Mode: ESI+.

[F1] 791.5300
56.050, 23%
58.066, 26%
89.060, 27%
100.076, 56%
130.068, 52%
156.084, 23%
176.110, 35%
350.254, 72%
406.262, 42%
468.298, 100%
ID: Low-mass fragments fit 89.060 C4H9O2+, 58.066 C3H8N+, 56.050 C3H6N+. Commonly read as 89.060 (polyethylene glycol unit), though other structures fit. Observed at 285 s.

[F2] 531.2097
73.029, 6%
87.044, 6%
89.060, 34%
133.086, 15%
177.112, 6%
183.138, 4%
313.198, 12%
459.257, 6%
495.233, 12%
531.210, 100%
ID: Precursor loses HCl to 495.233. Low-mass fragments fit 89.060 C4H9O2+, 87.044 C4H7O2+, 73.029 C3H5O2+. Commonly read as 89.060 (polyethylene glycol unit), though other structures fit. Observed at 285 s.

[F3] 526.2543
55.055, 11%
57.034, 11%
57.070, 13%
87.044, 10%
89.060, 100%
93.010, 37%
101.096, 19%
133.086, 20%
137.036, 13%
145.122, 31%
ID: Low-mass fragments fit 145.122 C8H17O2+, 101.096 C6H13O+, 89.060 C4H9O2+, 87.044 C4H7O2+, 57.070 C4H9+, 57.034 C3H5O+, 55.055 C4H7+. Commonly read as 89.060 (polyethylene glycol unit), though other structures fit. Observed at 286 s.

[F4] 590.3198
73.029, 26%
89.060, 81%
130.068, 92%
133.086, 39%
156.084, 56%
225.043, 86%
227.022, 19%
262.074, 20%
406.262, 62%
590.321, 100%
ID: Low-mass fragments fit 89.060 C4H9O2+, 73.029 C3H5O2+. Commonly read as 89.060 (polyethylene glycol unit), though other structures fit. Observed at 286 s.

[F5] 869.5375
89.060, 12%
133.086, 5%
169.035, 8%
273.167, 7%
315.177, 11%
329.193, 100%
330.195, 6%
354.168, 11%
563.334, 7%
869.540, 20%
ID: Tentative composition C50H77O12+. This ion alone may not settle the call. Observed at 287 s.

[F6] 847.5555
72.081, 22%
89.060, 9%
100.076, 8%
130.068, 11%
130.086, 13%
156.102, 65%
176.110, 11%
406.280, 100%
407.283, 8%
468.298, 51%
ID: Low-mass fragments fit 156.102 C8H14NO2+, 89.060 C4H9O2+, 72.081 C4H10N+. Observed at 288 s.

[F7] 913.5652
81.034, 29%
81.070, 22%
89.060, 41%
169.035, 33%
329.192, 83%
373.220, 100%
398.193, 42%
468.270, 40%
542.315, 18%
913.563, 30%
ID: Low-mass fragments fit 89.060 C4H9O2+, 81.070 C6H9+, 81.034 C5H5O+. Commonly read as 89.060 (polyethylene glycol unit), though other structures fit. Observed at 290 s.

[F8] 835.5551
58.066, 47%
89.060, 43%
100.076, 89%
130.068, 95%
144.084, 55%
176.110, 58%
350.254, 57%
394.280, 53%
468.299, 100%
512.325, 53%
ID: Low-mass fragments fit 89.060 C4H9O2+, 58.066 C3H8N+. Commonly read as 89.060 (polyethylene glycol unit), though other structures fit. Observed at 291 s.

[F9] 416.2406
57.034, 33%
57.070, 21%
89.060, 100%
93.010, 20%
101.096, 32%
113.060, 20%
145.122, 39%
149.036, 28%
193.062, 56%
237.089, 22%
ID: Low-mass fragments fit 89.060 C4H9O2+, 57.070 C4H9+, 57.034 C3H5O+. Commonly read as 89.060 (polyethylene glycol unit), though other structures fit. Observed at 291 s.

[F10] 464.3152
55.055, 1% (C4H7+)
59.049, 1% (C3H7O+)
88.039, 1% (C3H6NO2+)
89.060, 4%
133.086, 1%
186.128, 1% (C13H16N+)
215.071, 1% (C13H11O3+)
227.071, 1% (C14H11O3+)
446.305, 6% (C30H40NO2+ loss of H2O)
464.316, 100% (precursor)
ID: Ion C30H42NO3+, likely [M+H]+ of C30H41NO3; structure open. Observed at 292 s.
Structure candidates for C30H41NO3 [M+H]+, most likely first: 0.21 CC1C(=O)C(C#N)=CC2(C)C3=CC(=O)C4C5CC(C)(C)CCC5(CO)CCC4(C)C3(C)CCC12; 0.10 CC1CCC2(O)CCC3(C)C(C(=O)C=C4C5(C)C=C(C#N)C(=O)C(C)(C)C5CCC43C)C2C1C; 0.08 CC1(C)CCC2(CO)CCC3C(C(=O)C=C4C5(C)C=C(C#N)C(=O)C(C)(C)C5CCC43C)C2C1; 0.61 none of these

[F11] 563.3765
59.050, 2% (C3H7O+)
69.070, 2% (C5H9+)
73.029, 3% (C3H5O2+)
81.070, 2% (C6H9+)
87.044, 3% (C4H7O2+)
89.060, 14% (C4H9O2+ (*COC(C)CO))
133.086, 7%
177.112, 2% (C8H17O4+)
257.164, 2%
563.377, 100% (precursor)
ID: Likely PPG (9), CC(O)COC(C)COC(C)COC(C)COC(C)COC(C)COC(C)COC(C)COC(C)CO (C27H56O10, [M+Na]+). Class: Organooxygen compounds. This ion alone may not settle the call. Observed at 292 s.

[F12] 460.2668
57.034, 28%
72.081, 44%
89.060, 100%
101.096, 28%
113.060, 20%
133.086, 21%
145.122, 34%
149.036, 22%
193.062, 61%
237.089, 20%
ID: Low-mass fragments fit 145.122 C8H17O2+, 113.060 C6H9O2+, 101.096 C6H13O+, 89.060 C4H9O2+, 72.081 C4H10N+, 57.034 C3H5O+. Commonly read as 89.060 (polyethylene glycol unit), though other structures fit. Observed at 293 s.

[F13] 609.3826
59.050, 2% (C3H7O+)
73.029, 6% (C3H5O2+)
73.065, 2% (C4H9O+)
80.054, 2%
87.044, 6% (C4H7O2+)
89.060, 24% (C4H9O2+)
102.068, 3%
133.086, 13%
177.112, 4% (C8H17O4+)
609.382, 100% (precursor)
ID: Tentative composition C28H58NaO12+. This ion alone may not settle the call. Observed at 293 s.

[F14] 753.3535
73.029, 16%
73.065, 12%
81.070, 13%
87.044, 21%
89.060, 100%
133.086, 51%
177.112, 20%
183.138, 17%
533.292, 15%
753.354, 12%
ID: Low-mass fragments fit 89.060 C4H9O2+, 87.044 C4H7O2+, 81.070 C6H9+, 73.065 C4H9O+, 73.029 C3H5O2+. Commonly read as 89.060 (polyethylene glycol unit), though other structures fit. Observed at 295 s.

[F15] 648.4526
55.055, 8% (C4H7+)
57.070, 11% (C4H9+)
87.044, 8% (C4H7O2+)
89.060, 100% (C4H9O2+)
101.060, 14% (C5H9O2+)
101.096, 19% (C6H13O+)
133.086, 25%
145.122, 37% (C8H17O2+)
177.112, 10% (C8H17O4+)
251.185, 28% (C12H27O5+)
ID: Tentative composition C30H66NO13+. Observed at 296 s.

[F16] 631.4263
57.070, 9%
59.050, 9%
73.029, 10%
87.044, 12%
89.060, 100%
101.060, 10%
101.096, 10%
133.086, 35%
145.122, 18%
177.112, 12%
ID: Ranked ion formulas (unconfirmed): C30H63O13+ (score 0.27, explains 94%). Low-mass fragments fit 101.096 C6H13O+, 101.060 C5H9O2+, 89.060 C4H9O2+, 87.044 C4H7O2+, 73.029 C3H5O2+, 59.050 C3H7O+, 57.070 C4H9+. Commonly read as 89.060 (polyethylene glycol unit), though other structures fit. Observed at 296 s.

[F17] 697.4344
59.049, 2% (C3H7O+)
73.029, 2% (C3H5O2+)
73.065, 1% (C4H9O+)
87.044, 2% (C4H7O2+)
89.060, 10% (C4H9O2+)
91.054, 1% (C7H7+)
133.086, 5%
177.112, 2% (C8H17O4+)
247.039, 1%
697.435, 100% (precursor)
ID: Ion C32H66NaO14+, likely [M+Na]+ of C32H66O14; structure open. This ion alone may not settle the call. Observed at 297 s.

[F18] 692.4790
57.070, 13% (C4H9+)
89.060, 100% (C4H9O2+)
101.060, 15% (C5H9O2+)
101.096, 21% (C6H13O+)
133.086, 31%
145.122, 29% (C8H17O2+)
177.112, 10% (C8H17O4+)
189.148, 11% (C10H21O3+)
251.185, 13% (C12H27O5+)
295.211, 10% (C14H31O6+)
ID: Ion C32H70NO14+, likely [M+NH4]+ of C32H66O14; structure open. Observed at 297 s.

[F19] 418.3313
55.055, 31% (C4H7+)
57.070, 64% (C4H9+)
81.070, 25% (C6H9+)
89.060, 100%
95.085, 20% (C7H11+)
101.096, 19% (C6H13O+)
106.067, 19%
128.143, 25% (C8H18N+)
285.137, 29%
418.333, 92% (precursor)
ID: Tentative composition C26H44NO3+. Observed at 300 s.

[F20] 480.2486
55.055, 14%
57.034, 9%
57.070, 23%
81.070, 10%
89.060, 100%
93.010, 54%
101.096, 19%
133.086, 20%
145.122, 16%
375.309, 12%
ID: Ranked ion formulas (unconfirmed): C25H39NO6P+ (score 0.11, explains 88%). Low-mass fragments fit 101.096 C6H13O+, 89.060 C4H9O2+, 81.070 C6H9+, 57.070 C4H9+, 57.034 C3H5O+, 55.055 C4H7+. Commonly read as 89.060 (polyethylene glycol unit), though other structures fit. Observed at 302 s.

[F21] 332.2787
57.070, 19% (C4H9+)
81.070, 11% (C6H9+)
95.086, 13% (C7H11+)
118.086, 69%
149.060, 24%
149.133, 19% (C11H17+)
164.092, 24% (C6H14NO4+)
195.138, 26%
314.269, 11% (C18H36NO3+ loss of H2O)
332.280, 100% (precursor)
ID: Tentative composition C18H38NO4+. This scan alone may not settle the call. Observed at 302 s.

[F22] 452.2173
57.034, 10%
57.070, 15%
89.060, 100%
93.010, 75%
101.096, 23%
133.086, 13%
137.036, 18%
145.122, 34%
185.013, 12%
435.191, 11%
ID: Ranked ion formulas (unconfirmed): C16H40NO9P2+ (score 0.74, explains 97%). Assuming C16H40NO9P2+: main product ions: 435.191 C16H37O9P2+, 185.013 C4H11O4P2+, 145.122 C8H17O2+, 137.036 C4H10O3P+, 101.096 C6H13O+, 89.060 C4H9O2+, 57.070 C4H9+, 57.034 C3H5O+. Precursor loses NH3 to 435.191. Observed at 302 s.

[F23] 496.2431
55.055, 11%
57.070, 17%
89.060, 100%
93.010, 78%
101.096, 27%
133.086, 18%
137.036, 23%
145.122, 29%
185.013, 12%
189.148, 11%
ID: Ranked ion formulas (unconfirmed): C23H40NNaO7P+ (score 0.49, explains 94%). Low-mass fragments fit 145.122 C8H17O2+, 101.096 C6H13O+, 89.060 C4H9O2+, 57.070 C4H9+, 55.055 C4H7+. Commonly read as 89.060 (polyethylene glycol unit), though other structures fit. Observed at 303 s.

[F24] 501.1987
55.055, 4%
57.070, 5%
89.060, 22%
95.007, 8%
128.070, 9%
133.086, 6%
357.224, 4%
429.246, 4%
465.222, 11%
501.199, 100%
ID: Precursor loses HCl to 465.222. Low-mass fragments fit 89.060 C4H9O2+, 57.070 C4H9+, 55.055 C4H7+. Commonly read as 89.060 (polyethylene glycol unit), though other structures fit. Observed at 303 s.

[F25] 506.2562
73.065, 21% (C4H9O+)
89.060, 34%
116.107, 14% (C6H14NO+)
132.011, 24% (C4H6NO2S+)
384.254, 16% (C24H34NO3+)
442.242, 15% (C26H36NO3S+ loss of CH2O2 + H2O)
460.252, 13% (C26H38NO4S+ loss of CH2O2)
470.237, 17% (C27H36NO4S+ loss of 2 H2O)
488.247, 46% (C27H38NO5S+ loss of H2O)
506.257, 100% (precursor)
ID: Tentative composition C27H40NO6S+. Observed at 304 s.

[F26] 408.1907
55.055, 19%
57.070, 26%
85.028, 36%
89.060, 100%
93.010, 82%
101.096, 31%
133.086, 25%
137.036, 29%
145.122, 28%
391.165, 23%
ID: Precursor loses NH3 to 391.165. Low-mass fragments fit 101.096 C6H13O+, 89.060 C4H9O2+, 85.028 C4H5O2+, 57.070 C4H9+, 55.055 C4H7+. Commonly read as 89.060 (polyethylene glycol unit), though other structures fit. Observed at 306 s.

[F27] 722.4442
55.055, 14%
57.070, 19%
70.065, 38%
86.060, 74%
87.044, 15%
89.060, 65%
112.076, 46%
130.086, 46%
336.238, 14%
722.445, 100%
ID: Ranked ion formulas (unconfirmed): C32H69NO14P+ (score 0.62, explains 100%); C39H64NO11+ (score 0.36, explains 100%). Assuming C32H69NO14P+: fragment formulas: 336.238 C16H34NO6+, 130.086 C6H12NO2+, 112.076 C6H10NO+, 89.060 C4H9O2+, 87.044 C4H7O2+, 86.060 C4H8NO+, 70.065 C4H8N+, 57.070 C4H9+, 55.055 C4H7+. Observed at 307 s.

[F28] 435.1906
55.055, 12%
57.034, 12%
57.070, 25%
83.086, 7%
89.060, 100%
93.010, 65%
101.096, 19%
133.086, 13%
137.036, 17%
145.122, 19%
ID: Ranked ion formulas (unconfirmed): C16H37O9P2+ (score 0.74, explains 91%). The first would be C16H36O9P2 as [M+H]+. Assuming C16H37O9P2+: assigned ions: 145.122 C8H17O2+, 137.036 C4H10O3P+, 101.096 C6H13O+, 89.060 C4H9O2+, 83.086 C6H11+, 57.070 C4H9+, 57.034 C3H5O+, 55.055 C4H7+. Observed at 307 s.

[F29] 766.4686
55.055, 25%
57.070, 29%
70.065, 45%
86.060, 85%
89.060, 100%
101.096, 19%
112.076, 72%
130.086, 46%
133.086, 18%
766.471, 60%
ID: Low-mass fragments fit 130.086 C6H12NO2+, 112.076 C6H10NO+, 101.096 C6H13O+, 89.060 C4H9O2+, 86.060 C4H8NO+, 70.065 C4H8N+, 57.070 C4H9+, 55.055 C4H7+. Commonly read as 89.060 (polyethylene glycol unit), 70.065 (proline immonium), though other structures fit. Observed at 307 s.

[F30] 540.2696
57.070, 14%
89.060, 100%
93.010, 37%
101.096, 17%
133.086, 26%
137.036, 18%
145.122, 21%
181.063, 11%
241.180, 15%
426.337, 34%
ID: Low-mass fragments fit 145.122 C8H17O2+, 101.096 C6H13O+, 89.060 C4H9O2+, 57.070 C4H9+. Commonly read as 89.060 (polyethylene glycol unit), though other structures fit. Observed at 308 s.

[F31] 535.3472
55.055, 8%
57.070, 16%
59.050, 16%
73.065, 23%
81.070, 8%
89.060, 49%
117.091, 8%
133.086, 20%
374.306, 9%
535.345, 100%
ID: Low-mass fragments fit 89.060 C4H9O2+, 81.070 C6H9+, 73.065 C4H9O+, 59.050 C3H7O+, 57.070 C4H9+, 55.055 C4H7+. Commonly read as 89.060 (polyethylene glycol unit), though other structures fit. Observed at 309 s.

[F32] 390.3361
57.070, 27% (C4H9+)
81.070, 11% (C6H9+)
89.060, 12%
95.085, 14% (C7H11+)
109.101, 10% (C8H13+)
133.101, 9%
135.117, 13% (C10H15+)
149.023, 29%
149.132, 9% (C11H17+)
390.337, 100% (precursor)
ID: Tentative composition C25H44NO2+. Class: Steroids and steroid derivatives. Observed at 309 s.

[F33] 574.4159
57.070, 13% (C4H9+)
87.044, 7% (C4H7O2+)
89.060, 100% (C4H9O2+)
101.060, 13% (C5H9O2+)
101.096, 17% (C6H13O+)
133.086, 19%
145.086, 8% (C7H13O3+)
145.122, 42% (C8H17O2+)
177.112, 10% (C8H17O4+)
251.185, 10% (C12H27O5+)
ID: Ion C27H60NO11+, likely [M+NH4]+ of C27H56O11; structure open. Class: Organooxygen compounds. Observed at 309 s.
Structure candidates for C27H56O11 [M+NH4]+, most likely first: 0.21 CCCCOCCOCCOCCOCCOCCOCCOCCOCCOCCOCCOC(C)C; 0.06 CCCCOCCOCCOCCOCCOCCOCCOCCOCCOCCOCCOCCC; 0.73 none of these

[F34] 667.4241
59.050, 26% (C3H7O+)
73.029, 16% (C3H5O2+)
80.054, 8%
87.044, 20% (C4H7O2+)
89.060, 78% (C4H9O2+)
117.091, 8% (C6H13O2+)
133.086, 42%
177.112, 14% (C8H17O4+)
447.343, 8%
667.423, 100% (precursor)
ID: Tentative composition C31H64NaO13+. This ion alone may not settle the call. Observed at 312 s.

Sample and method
Organism: Homo sapiens
Instrument: Q Exactive
Study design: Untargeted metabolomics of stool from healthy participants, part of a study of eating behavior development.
Clinical group: healthy
Extract: ethanol-water (9:1)
Material: stool
Method: C18 RP-UHPLC, Q Exactive, positive mode
Dataset: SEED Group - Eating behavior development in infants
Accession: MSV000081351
